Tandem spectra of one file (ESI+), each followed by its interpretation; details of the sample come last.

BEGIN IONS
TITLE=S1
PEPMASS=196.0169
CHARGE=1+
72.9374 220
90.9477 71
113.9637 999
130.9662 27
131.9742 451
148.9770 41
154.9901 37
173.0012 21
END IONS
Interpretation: Likely inorganic or metal-containing ion. Confidence 0.80. Elutes at 505 s.

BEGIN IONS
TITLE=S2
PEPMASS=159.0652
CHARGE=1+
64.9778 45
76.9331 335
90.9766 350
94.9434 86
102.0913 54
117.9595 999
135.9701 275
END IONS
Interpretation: Likely inorganic or metal-containing ion. Confidence 0.80. Elutes at 506 s.

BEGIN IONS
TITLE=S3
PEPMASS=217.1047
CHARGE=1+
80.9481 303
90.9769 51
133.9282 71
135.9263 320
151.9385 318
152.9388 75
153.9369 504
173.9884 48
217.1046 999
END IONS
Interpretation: Likely inorganic or metal-containing ion. Confidence 0.80. Elutes at 505 s.

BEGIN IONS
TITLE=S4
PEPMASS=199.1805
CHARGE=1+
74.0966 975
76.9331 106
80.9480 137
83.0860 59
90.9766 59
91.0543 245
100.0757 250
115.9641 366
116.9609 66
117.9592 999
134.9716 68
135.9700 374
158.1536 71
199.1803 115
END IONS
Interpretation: Likely formula C11H22N2O ([M+H]+, ion C11H23N2O+). Much of the strong signal is not assigned to this ion. Elutes at 504 s.

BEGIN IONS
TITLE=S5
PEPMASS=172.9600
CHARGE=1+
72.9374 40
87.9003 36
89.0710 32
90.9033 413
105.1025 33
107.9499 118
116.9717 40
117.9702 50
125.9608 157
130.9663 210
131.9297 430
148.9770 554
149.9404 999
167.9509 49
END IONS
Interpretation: Likely inorganic or metal-containing ion. Confidence 0.80. Elutes at 507 s.

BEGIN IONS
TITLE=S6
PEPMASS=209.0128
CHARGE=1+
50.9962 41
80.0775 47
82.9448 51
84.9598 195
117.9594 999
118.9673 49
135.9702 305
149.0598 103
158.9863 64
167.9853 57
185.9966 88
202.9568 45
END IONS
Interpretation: Likely inorganic or metal-containing ion. Confidence 0.80. Elutes at 500 s.

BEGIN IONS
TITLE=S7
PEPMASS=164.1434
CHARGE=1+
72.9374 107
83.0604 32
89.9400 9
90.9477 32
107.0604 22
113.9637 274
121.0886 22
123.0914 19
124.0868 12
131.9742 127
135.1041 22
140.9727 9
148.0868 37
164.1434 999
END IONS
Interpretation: Likely inorganic or metal-containing ion. This scan alone may not settle the call. Confidence 0.78. Elutes at 501 s.

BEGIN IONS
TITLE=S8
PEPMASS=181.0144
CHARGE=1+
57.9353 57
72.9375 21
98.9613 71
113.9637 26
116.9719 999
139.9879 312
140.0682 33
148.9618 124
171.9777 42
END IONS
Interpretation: Likely inorganic or metal-containing ion. Confidence 0.80. Elutes at 493 s.

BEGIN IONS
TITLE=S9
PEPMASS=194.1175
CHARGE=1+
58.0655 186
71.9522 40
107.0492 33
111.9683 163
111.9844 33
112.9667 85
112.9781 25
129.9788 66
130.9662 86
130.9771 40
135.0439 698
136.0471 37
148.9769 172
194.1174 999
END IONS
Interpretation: Likely formula C11H16NO2 ([M]+, ion C11H16NO2+). Confidence 0.75. Elutes at 489 s.
Structure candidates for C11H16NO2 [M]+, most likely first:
(4-carboxyphenyl)methyl-trimethylazanium, C[N+](C)(C)Cc1ccc(C(=O)O)cc1 53%
not listed 47%
Peak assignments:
m/z 58.0655 C3H8N+ loss of C8H8O2
m/z 107.0492 C7H7O+ loss of C4H9NO
m/z 135.0439 C8H7O2+ loss of C3H9N
m/z 194.1174 precursor

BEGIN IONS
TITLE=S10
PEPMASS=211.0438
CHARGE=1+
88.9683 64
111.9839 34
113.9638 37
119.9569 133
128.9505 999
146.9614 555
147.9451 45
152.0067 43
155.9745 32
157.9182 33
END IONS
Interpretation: Likely inorganic or metal-containing ion. Confidence 0.80. Elutes at 487 s.

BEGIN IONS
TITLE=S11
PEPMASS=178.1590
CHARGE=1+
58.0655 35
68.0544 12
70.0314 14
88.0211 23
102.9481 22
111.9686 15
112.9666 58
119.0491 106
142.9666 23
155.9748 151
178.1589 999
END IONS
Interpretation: Best ion formula, uncertain: C12H20N+. Elutes at 494 s.

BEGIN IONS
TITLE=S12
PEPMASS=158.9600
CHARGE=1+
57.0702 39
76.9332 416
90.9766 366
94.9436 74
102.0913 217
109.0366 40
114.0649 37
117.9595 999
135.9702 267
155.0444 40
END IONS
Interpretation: Likely inorganic or metal-containing ion. Confidence 0.80. Elutes at 498 s.

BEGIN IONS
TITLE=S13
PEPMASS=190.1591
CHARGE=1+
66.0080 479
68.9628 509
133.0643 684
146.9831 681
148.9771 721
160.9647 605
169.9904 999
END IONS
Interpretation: Best ion formula, uncertain: C13H20N+. This scan alone may not settle the call. Much of the strong signal is not assigned to this ion. Elutes at 495 s.

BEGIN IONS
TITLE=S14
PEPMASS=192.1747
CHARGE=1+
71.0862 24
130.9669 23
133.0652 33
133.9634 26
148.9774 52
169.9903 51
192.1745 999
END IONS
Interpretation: Ion formula C13H22N+; adduct and structure open. This scan alone may not settle the call. Elutes at 507 s.

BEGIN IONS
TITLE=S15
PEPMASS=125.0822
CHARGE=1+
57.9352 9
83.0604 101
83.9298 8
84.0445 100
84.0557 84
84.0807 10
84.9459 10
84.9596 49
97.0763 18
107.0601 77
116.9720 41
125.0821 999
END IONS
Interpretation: Formula: undetermined. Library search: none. Elutes at 499 s.

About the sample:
Mass spectrometer: Q Exactive
Sample: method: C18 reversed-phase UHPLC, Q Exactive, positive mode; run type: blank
Dataset: SEED - Rat Cecum
